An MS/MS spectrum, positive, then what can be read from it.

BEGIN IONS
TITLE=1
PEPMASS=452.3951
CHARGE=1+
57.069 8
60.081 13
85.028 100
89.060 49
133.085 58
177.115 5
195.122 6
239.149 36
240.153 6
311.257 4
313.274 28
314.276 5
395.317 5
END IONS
Ion formula probably C24H54NO6+. The call may need more than this one scan. Estimated probability 0.61. Eluted at 1025 s.
Fragment ions: 239.149 = C10H23O6+; 195.122 = C8H19O5+; 85.028 = C4H5O2+; 57.069 = C4H9+
Candidates for C24H50O6 [M+NH4]+, with the chance of each: 34% CCCCCCCCCCCCCCOCCOCCOCCOCCOCCO; 66% not listed

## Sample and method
Study organism: Homo sapiens
Instrument: 6545 Q-TOF LC/MS
Project: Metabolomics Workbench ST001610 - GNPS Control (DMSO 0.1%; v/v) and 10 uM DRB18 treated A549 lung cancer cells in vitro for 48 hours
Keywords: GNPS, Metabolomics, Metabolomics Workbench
